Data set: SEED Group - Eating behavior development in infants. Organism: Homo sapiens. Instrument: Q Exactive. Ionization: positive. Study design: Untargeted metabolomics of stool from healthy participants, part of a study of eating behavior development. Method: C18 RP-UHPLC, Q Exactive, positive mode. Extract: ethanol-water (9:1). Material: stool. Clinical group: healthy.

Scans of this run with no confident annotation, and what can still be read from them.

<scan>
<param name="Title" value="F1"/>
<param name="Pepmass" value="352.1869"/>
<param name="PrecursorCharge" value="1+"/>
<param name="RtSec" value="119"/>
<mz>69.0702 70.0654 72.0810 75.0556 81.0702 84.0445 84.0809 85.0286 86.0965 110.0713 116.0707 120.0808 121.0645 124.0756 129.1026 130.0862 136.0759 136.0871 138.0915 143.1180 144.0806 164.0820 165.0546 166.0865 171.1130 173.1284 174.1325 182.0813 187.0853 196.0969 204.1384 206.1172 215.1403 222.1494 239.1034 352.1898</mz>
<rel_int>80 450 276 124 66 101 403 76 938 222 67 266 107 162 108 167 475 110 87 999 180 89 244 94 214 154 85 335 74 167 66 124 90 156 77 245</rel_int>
<annotation>"C5H9+" "C4H8N+" "C4H10N+" "C2H7N2O+" "C6H9+" "C4H6NO+" "C5H10N+" "C4H5O2+" "C5H12N+" "C5H8N3+" "C5H10NO2+" "C8H10N+" "C8H9O+" "C7H10NO+" "C6H13N2O+" "C6H12NO2+" "C8H10NO+" "C7H10N3+" "C8H12NO+" "C7H15N2O+" "C10H10N+" "C8H10N3O+ (C9H16O4 lost)" "C9H9O3+ (C8H17N3O2 lost)" "C9H12NO2+ (C8H14N2O3 lost)" "C8H15N2O2+ (C9H11NO3 lost)" "C8H17N2O2+ (C9H9NO3 lost)" "" "C9H12NO3+ (C8H14N2O2 lost)" "" "C10H14NO3+ (C7H12N2O2 lost)" "C13H18NO+ (C4H8N2O4 lost)" "C12H16NO2+ (C5H10N2O3 lost)" "" "C13H20NO2+ (C4H6N2O3 lost)" "C11H15N2O4+ (C6H11NO lost)" "precursor"</annotation>
</scan>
[M+H]+ of C17H25N3O5; a weak lead is Gly-Ile-Tyr, CCC(C)C(NC(=O)CN)C(=O)NC(Cc1ccc(O)cc1)C(=O)O or something close to it.
Candidates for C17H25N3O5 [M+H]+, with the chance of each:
- Gly-Leu-Tyr, CC(C)CC(NC(=O)CN)C(=O)NC(Cc1ccc(O)cc1)C(=O)O 0.07
- Gly-Ile-Tyr, CCC(C)C(NC(=O)CN)C(=O)NC(Cc1ccc(O)cc1)C(=O)O 0.06
- Ile-Gly-Tyr, CCC(C)C(N)C(=O)NCC(=O)NC(Cc1ccc(O)cc1)C(=O)O 0.06
- Leu-Gly-Tyr, CC(C)CC(N)C(=O)NCC(=O)NC(Cc1ccc(O)cc1)C(=O)O 0.05
- other 0.76

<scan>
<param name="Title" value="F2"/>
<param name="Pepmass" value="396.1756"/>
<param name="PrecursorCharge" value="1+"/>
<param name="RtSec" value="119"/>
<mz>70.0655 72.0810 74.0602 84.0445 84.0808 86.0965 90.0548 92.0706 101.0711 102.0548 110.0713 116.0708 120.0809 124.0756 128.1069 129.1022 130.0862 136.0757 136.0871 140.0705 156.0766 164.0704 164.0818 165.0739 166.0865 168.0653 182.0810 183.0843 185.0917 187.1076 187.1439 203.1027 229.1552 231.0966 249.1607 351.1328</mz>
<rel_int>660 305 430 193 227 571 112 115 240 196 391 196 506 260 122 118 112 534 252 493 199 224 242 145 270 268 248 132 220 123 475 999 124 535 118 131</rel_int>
<annotation>"C4H8N+" "C4H10N+" "C3H8NO+" "C4H6NO+" "C5H10N+" "C5H12N+" "C3H8NO2+" "C3H10NO2+" "C4H9N2O+" "C4H8NO2+" "C5H8N3+" "C5H10NO2+" "C8H10N+" "C7H10NO+" "C7H14NO+" "C6H13N2O+" "C6H12NO2+" "C8H10NO+" "C7H10N3+" "C7H10NO2+" "C6H10N3O2+" "C9H10NO2+" "C8H10N3O+" "" "C9H12NO2+" "C8H10NO3+" "C9H12NO3+" "" "C8H13N2O3+" "C8H15N2O3+" "C9H19N2O2+" "C8H15N2O4+ (C10H11NO3 lost)" "C11H21N2O3+ (C7H5NO4 lost)" "C9H15N2O5+ (C9H11NO2 lost)" "C14H21N2O2+ (C4H5NO5 lost)" "C17H21NO7+•"</annotation>
</scan>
[M+H]+ of C18H25N3O7; a weak lead is Thr-Glu-Phe, CC(O)C(N)C(=O)NC(CCC(=O)O)C(=O)NC(Cc1ccccc1)C(=O)O or something close to it.
Candidates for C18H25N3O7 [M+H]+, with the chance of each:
- Thr-Glu-Phe, CC(O)C(N)C(=O)NC(CCC(=O)O)C(=O)NC(Cc1ccccc1)C(=O)O 0.50
- Glu-Thr-Phe, CC(O)C(NC(=O)C(N)CCC(=O)O)C(=O)NC(Cc1ccccc1)C(=O)O 0.06
- other 0.44

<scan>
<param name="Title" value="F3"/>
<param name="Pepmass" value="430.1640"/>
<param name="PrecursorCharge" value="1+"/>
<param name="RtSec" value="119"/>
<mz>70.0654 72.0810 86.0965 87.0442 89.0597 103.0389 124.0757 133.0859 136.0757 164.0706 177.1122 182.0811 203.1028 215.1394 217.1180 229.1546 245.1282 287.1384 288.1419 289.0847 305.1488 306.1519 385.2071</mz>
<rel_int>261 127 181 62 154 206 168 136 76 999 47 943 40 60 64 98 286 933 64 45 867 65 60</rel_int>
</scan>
Ranked ion formulas (unconfirmed): C18H28N3O7S+ (score 0.50, explains 97%). Top candidate: [M+H]+ of C18H27N3O7S. If C18H28N3O7S+: assigned ions: 305.1488 C16H21N2O4+, 289.0847 C11H17N2O5S+, 287.1384 C16H19N2O3+, 245.1282 C14H17N2O2+, 229.1546 C11H21N2O3+, 217.1180 C9H17N2O4+, 215.1394 C10H19N2O3+, 203.1028 C8H15N2O4+, 182.0811 C9H12NO3+, 177.1122 C8H17O4+, 164.0706 C9H10NO2+, 136.0757 C8H10NO+, 133.0859 C6H13O3+, 124.0757 C7H10NO+, 103.0389 C4H7O3+, 89.0597 C4H9O2+, 87.0442 C4H7O2+, 86.0965 C5H12N+, 72.0810 C4H10N+, 70.0654 C4H8N+.

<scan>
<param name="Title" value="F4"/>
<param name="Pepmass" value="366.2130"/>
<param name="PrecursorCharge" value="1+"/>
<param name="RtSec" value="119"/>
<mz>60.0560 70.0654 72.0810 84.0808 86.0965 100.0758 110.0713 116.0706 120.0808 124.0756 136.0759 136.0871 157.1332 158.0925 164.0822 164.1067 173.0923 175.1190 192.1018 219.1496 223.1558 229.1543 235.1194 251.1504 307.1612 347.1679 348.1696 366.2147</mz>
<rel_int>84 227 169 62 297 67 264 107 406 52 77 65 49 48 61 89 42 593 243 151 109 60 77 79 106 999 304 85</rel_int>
<annotation>"" "C4H8N+" "C4H10N+" "C5H10N+" "C5H12N+" "C5H10NO+" "C5H8N3+" "C5H10NO2+" "C8H10N+" "C7H10NO+" "C8H10NO+" "C7H10N3+" "C8H17N2O+" "C6H12N3O2+" "C8H10N3O+" "C10H14NO+" "C7H13N2O3+ (C10H15N3O lost)" "C6H15N4O2+ (C11H13NO2 lost)" "C11H14NO2+ (C6H14N4O2 lost)" "C13H19N2O+ (C4H9N3O3 lost)" "C11H19N4O+ (C6H9NO3 lost)" "C11H21N2O3+ (C6H7N3O lost)" "C11H15N4O2+ (C6H13NO2 lost)" "C12H19N4O2+ (C5H9NO2 lost)" "" "" "" "precursor"</annotation>
</scan>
Composition C17H28N5O4+; not identified further. Likely class: Carboxylic acids and derivatives. This scan alone may not settle the call.

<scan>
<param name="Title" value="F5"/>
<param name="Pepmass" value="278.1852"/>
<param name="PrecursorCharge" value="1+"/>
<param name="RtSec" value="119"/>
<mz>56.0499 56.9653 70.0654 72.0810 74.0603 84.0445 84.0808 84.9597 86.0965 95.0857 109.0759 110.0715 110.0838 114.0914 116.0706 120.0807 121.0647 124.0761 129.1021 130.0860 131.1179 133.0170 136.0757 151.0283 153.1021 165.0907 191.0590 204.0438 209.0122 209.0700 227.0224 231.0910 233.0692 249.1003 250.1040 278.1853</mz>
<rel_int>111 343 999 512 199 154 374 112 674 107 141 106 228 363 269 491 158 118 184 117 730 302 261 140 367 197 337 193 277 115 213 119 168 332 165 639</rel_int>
<annotation>"C3H6N+" "" "C4H8N+" "C4H10N+" "C3H8NO+" "C4H6NO+ (C11H18N2O lost)" "C5H10N+ (C10H14N2O2 lost)" "" "C5H12N+ (C10H12N2O2 lost)" "C7H11+ (C8H13N3O2 lost)" "C6H9N2+ (C9H15NO2 lost)" "C5H8N3+ (C10H16O2 lost)" "" "C6H12NO+ (C9H12N2O lost)" "C5H10NO2+ (C10H14N2 lost)" "C8H10N+ (C7H14N2O2 lost)" "C8H9O+ (C7H15N3O lost)" "C7H10NO+ (C8H14N2O lost)" "C6H13N2O+ (C9H11NO lost)" "C6H12NO2+ (C9H12N2 lost)" "C6H15N2O+ (C9H9NO lost)" "" "C8H10NO+ (C7H14N2O lost)" "" "C8H13N2O+ (C7H11NO lost)" "C10H13O2+ (C5H11N3 lost)" "" "" "" "" "" "" "" "" "" "precursor"</annotation>
</scan>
Ion formula probably C15H24N3O2+. This scan alone may not settle the call.

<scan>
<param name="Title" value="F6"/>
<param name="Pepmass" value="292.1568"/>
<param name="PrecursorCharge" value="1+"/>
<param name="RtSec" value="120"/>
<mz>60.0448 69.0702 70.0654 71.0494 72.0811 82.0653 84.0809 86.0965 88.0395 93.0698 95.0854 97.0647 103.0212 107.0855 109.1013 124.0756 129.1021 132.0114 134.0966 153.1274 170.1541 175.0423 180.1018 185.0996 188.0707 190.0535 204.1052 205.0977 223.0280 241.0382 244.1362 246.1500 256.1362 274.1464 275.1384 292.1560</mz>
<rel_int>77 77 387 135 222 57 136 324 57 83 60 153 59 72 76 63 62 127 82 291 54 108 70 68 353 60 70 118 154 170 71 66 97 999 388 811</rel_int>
<annotation>"C2H6NO+" "C5H9+" "C4H8N+" "C4H7O+" "C4H10N+" "C5H8N+" "C5H10N+" "C5H12N+" "C3H6NO2+" "C7H9+ (C6H17NO4S lost)" "C7H11+ (C6H15NO4S lost)" "C6H9O+ (C7H17NO3S lost)" "C4H7OS+ (C9H19NO3 lost)" "C8H11+ (C5H15NO4S lost)" "C8H13+ (C5H13NO4S lost)" "C7H10NO+ (C6H16O3S lost)" "" "C4H6NO2S+ (C9H20O2 lost)" "C9H12N+ (C4H14O4S lost)" "C10H17O+ (C3H9NO3S lost)" "C10H20NO+ (C3H6O3S lost)" "C7H11O3S+ (C6H15NO lost)" "C10H14NO2+ (C3H12O2S lost)" "C10H17OS+ (C3H9NO3 lost)" "" "C7H12NO3S+ (C6H14O lost)" "C9H18NO2S+ (C4H8O2 lost)" "" "" "" "C12H22NO2S+ (CH4O2 lost)" "" "C13H22NO2S+ (2 H2O lost)" "C13H24NO3S+ (H2O lost)" "" "precursor"</annotation>
</scan>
Likely formula C13H25NO4S ([M+H]+, ion C13H26NO4S+).

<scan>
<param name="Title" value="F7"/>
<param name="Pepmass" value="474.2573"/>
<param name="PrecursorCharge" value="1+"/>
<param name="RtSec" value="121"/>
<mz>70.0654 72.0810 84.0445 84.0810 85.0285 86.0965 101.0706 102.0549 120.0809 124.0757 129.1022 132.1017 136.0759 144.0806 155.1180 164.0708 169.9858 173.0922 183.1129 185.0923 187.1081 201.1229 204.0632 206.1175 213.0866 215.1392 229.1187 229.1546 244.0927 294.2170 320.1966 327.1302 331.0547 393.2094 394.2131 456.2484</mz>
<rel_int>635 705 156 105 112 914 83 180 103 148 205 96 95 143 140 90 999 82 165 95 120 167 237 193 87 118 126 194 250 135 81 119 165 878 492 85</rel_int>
<annotation>"C4H8N+" "C4H10N+" "C4H6NO+" "C5H10N+" "C4H5O2+" "C5H12N+" "C4H9N2O+" "C4H8NO2+" "C8H10N+" "C7H10NO+" "C6H13N2O+" "C6H14NO2+" "C8H10NO+" "C10H10N+" "C8H15N2O+" "C9H10NO2+" "" "C7H13N2O3+" "C9H15N2O2+" "C8H13N2O3+" "C8H15N2O3+" "C9H17N2O3+" "" "C12H16NO2+" "C9H13N2O4+" "C10H19N2O3+" "C10H17N2O4+" "C11H21N2O3+" "C9H14N3O5+" "C16H28N3O2+ (C4H8N2O6 lost)" "C17H26N3O3+ (C3H10N2O5 lost)" "C13H19N4O6+ (C7H17NO2 lost)" "" "" "" ""</annotation>
</scan>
Ion formula probably C20H36N5O8+. This spectrum alone may not be enough to confirm it.

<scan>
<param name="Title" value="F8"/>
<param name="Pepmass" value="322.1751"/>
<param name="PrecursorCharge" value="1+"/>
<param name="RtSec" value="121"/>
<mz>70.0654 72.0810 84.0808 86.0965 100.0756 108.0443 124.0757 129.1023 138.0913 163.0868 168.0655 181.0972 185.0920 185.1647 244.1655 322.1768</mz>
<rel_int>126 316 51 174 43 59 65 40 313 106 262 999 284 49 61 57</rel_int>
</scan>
Ranked ion formulas (unconfirmed): C16H24N3O4+ (score 0.28, explains 95%). Fragments with one fitting formula: 168.0655 C8H10NO3+, 138.0913 C8H12NO+, 124.0757 C7H10NO+, 108.0443 C6H6NO+, 86.0965 C5H12N+, 84.0808 C5H10N+, 72.0810 C4H10N+, 70.0654 C4H8N+. Possible markers: 86.0965 (leucine or isoleucine immonium).

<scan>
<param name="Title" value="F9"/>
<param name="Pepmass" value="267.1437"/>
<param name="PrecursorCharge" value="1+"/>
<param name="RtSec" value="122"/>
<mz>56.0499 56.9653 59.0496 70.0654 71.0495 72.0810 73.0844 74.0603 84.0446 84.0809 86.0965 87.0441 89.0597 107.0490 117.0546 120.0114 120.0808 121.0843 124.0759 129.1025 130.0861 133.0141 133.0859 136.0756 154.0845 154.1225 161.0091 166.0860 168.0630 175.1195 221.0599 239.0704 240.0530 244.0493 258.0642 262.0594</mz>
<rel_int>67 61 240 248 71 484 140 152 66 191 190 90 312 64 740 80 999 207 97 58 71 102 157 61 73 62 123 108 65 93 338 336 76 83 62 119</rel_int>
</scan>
Fragments with one fitting formula: 154.1225 C9H16NO+, 136.0756 C8H10NO+, 133.0859 C6H13O3+, 129.1025 C6H13N2O+, 124.0759 C7H10NO+, 120.0808 C8H10N+, 117.0546 C5H9O3+, 89.0597 C4H9O2+, 87.0441 C4H7O2+, 86.0965 C5H12N+, 84.0809 C5H10N+, 84.0446 C4H6NO+, 74.0603 C3H8NO+, 72.0810 C4H10N+, 71.0495 C4H7O+, 70.0654 C4H8N+, 59.0496 C3H7O+, 56.0499 C3H6N+. Possible markers: 133.0859 (polyethylene glycol unit), 120.0808 (phenylalanine immonium), 89.0597 (polyethylene glycol unit).

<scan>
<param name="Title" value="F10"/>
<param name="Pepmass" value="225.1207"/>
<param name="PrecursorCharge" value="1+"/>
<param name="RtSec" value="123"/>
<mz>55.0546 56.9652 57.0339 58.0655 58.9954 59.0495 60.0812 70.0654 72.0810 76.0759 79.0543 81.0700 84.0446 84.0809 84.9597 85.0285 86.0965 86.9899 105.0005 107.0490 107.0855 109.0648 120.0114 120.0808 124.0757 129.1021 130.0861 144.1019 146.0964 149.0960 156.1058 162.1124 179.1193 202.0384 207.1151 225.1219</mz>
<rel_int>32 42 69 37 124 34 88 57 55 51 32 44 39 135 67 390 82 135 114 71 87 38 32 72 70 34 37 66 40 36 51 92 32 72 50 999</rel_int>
<annotation>"C4H7+ (C5H11N2NaO3 lost)" "" "C3H5O+ (C6H13N2NaO2 lost)" "C3H8N+ (C6H10NNaO3 lost)" "" "C3H7O+ (C6H11N2NaO2 lost)" "C3H10N+ (C6H8NNaO3 lost)" "C4H8N+ (C5H10NNaO3 lost)" "C4H10N+ (C5H8NNaO3 lost)" "C3H10NO+ (C6H8NNaO2 lost)" "C6H7+ (C3H11N2NaO3 lost)" "C6H9+ (C3H9N2NaO3 lost)" "C4H6NO+ (C5H12NNaO2 lost)" "C5H10N+ (C4H8NNaO3 lost)" "" "C4H5O2+ (C5H13N2NaO lost)" "C5H12N+ (C4H6NNaO3 lost)" "" "" "C7H7O+ (C2H11N2NaO2 lost)" "C8H11+ (CH7N2NaO3 lost)" "C7H9O+ (C2H9N2NaO2 lost)" "" "C8H10N+ (CH8NNaO3 lost)" "C7H10NO+ (C2H8NNaO2 lost)" "C6H13N2O+ (C3H5NaO2 lost)" "C6H12NO2+ (C3H6NNaO lost)" "C7H14NO2+ (C2H4NNaO lost)" "" "" "" "C7H16NO3+ (C2H2NNa lost)" "" "" "" "precursor"</annotation>
</scan>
Ion formula probably C9H18N2NaO3+. Another ion of the same compound would help confirm this.

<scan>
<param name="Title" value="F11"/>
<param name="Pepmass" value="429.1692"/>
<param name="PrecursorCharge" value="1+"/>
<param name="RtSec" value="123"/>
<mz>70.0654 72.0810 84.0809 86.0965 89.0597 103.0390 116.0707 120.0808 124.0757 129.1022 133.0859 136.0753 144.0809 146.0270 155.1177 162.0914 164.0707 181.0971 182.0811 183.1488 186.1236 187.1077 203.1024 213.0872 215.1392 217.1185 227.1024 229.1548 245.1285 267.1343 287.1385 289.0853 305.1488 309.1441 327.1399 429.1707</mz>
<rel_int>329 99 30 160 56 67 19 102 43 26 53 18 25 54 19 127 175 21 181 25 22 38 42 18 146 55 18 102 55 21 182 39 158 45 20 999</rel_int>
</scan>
Ranked ion formulas (unconfirmed): C19H29N2O7S+ (score 0.24, explains 100%). Fragments with one fitting formula: 144.0809 C10H10N+, 133.0859 C6H13O3+, 129.1022 C6H13N2O+, 124.0757 C7H10NO+, 120.0808 C8H10N+, 116.0707 C5H10NO2+, 103.0390 C4H7O3+, 89.0597 C4H9O2+, 86.0965 C5H12N+, 84.0809 C5H10N+, 72.0810 C4H10N+, 70.0654 C4H8N+. Possible markers: 133.0859 (polyethylene glycol unit), 120.0808 (phenylalanine immonium), 89.0597 (polyethylene glycol unit).

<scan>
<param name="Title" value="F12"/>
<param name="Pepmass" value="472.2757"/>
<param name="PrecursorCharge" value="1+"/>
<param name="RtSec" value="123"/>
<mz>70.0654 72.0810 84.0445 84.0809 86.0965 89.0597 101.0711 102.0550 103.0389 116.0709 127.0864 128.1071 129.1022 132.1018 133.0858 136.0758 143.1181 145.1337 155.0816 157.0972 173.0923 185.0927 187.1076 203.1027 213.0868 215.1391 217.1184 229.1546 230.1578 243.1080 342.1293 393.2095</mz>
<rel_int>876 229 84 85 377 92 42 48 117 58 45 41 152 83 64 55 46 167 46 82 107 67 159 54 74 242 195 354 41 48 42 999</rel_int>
<annotation>"C4H8N+" "C4H10N+" "C4H6NO+" "C5H10N+" "C5H12N+" "C4H9O2+" "C4H9N2O+" "C4H8NO2+" "C4H7O3+" "C5H10NO2+" "C6H11N2O+" "C7H14NO+" "C6H13N2O+" "C6H14NO2+" "C6H13O3+" "C8H10NO+" "C7H15N2O+" "C7H17N2O+" "C7H11N2O2+" "C7H13N2O2+" "C7H13N2O3+" "C8H13N2O3+" "C8H15N2O3+" "C8H15N2O4+" "C9H13N2O4+" "C10H19N2O3+" "C9H17N2O4+" "C11H21N2O3+" "" "C9H15N4O4+" "C14H20N3O7+ (C7H18N2 lost)" ""</annotation>
</scan>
Ion formula probably C21H38N5O7+. This spectrum alone may not be enough to confirm it.

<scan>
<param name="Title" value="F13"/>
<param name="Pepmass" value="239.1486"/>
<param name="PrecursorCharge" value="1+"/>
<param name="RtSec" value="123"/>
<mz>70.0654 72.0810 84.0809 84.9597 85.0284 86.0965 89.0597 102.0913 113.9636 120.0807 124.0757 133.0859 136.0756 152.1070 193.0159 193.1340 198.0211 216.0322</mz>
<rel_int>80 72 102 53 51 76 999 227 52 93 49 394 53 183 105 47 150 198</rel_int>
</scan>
Fragments with one fitting formula: 152.1070 C9H14NO+, 136.0756 C8H10NO+, 133.0859 C6H13O3+, 120.0807 C8H10N+, 102.0913 C5H12NO+, 89.0597 C4H9O2+, 86.0965 C5H12N+, 84.0809 C5H10N+, 72.0810 C4H10N+, 70.0654 C4H8N+. Possible markers: 133.0859 (polyethylene glycol unit), 89.0597 (polyethylene glycol unit).

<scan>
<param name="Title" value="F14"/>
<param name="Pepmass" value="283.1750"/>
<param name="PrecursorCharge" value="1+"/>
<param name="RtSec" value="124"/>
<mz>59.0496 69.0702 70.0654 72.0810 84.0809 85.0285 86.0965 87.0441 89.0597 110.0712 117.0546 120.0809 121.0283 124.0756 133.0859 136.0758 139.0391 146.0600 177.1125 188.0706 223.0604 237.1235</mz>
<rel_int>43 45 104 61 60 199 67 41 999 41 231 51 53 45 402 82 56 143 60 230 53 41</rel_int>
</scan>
Fragments with one fitting formula: 136.0758 C8H10NO+, 133.0859 C6H13O3+, 120.0809 C8H10N+, 89.0597 C4H9O2+, 86.0965 C5H12N+, 84.0809 C5H10N+, 72.0810 C4H10N+, 70.0654 C4H8N+. Possible markers: 133.0859 (polyethylene glycol unit), 89.0597 (polyethylene glycol unit).

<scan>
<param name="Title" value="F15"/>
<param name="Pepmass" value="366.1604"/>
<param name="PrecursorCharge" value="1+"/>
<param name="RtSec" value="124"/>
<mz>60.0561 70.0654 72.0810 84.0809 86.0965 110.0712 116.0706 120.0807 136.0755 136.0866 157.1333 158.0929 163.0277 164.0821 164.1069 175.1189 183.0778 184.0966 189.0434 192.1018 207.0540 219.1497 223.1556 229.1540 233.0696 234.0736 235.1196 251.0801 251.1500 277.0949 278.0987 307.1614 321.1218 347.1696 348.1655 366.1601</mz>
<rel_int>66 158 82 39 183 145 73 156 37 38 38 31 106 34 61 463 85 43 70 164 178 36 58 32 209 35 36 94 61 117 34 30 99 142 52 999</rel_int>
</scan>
Fragments with one fitting formula: 164.1069 C10H14NO+, 136.0866 C7H10N3+, 120.0807 C8H10N+, 116.0706 C5H10NO2+, 110.0712 C5H8N3+, 86.0965 C5H12N+, 84.0809 C5H10N+, 72.0810 C4H10N+, 70.0654 C4H8N+. Possible markers: 120.0807 (phenylalanine immonium), 110.0712 (histidine immonium), 86.0965 (leucine or isoleucine immonium).

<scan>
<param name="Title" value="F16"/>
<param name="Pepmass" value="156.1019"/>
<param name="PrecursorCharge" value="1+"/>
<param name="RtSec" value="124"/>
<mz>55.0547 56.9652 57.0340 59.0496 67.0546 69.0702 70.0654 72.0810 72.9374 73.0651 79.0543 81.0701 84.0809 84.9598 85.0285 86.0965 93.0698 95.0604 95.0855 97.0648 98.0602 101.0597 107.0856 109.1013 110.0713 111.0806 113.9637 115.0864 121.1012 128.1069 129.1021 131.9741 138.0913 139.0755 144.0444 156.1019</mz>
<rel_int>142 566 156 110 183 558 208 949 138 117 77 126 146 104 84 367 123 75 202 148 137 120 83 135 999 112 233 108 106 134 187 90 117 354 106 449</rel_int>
<annotation>"C4H7+ (C4H7NO2 lost)" "" "C3H5O+ (C5H9NO lost)" "C3H7O+ (C5H7NO lost)" "C5H7+ (C3H7NO2 lost)" "C5H9+ (C3H5NO2 lost)" "C4H8N+ (C4H6O2 lost)" "C4H10N+ (C4H4O2 lost)" "" "C4H9O+ (C4H5NO lost)" "C6H7+ (C2H7NO2 lost)" "C6H9+ (C2H5NO2 lost)" "C5H10N+ (C3H4O2 lost)" "" "C4H5O2+ (C4H9N lost)" "C5H12N+ (C3H2O2 lost)" "C7H9+ (CH5NO2 lost)" "" "C7H11+ (CH3NO2 lost)" "C6H9O+ (C2H5NO lost)" "C5H8NO+ (C3H6O lost)" "C5H9O2+ (C3H5N lost)" "" "" "" "C7H11O+ (CH3NO lost)" "" "" "" "C7H14NO+ (CO lost)" "" "" "C8H12NO+ (H2O lost)" "C8H11O2+ (NH3 lost)" "" "precursor"</annotation>
</scan>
Likely formula C8H13NO2 ([M+H]+, ion C8H14NO2+).
Candidates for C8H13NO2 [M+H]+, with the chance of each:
- Bemegride, CCC1(C)CC(=O)NC(=O)C1 0.25
- other 0.75
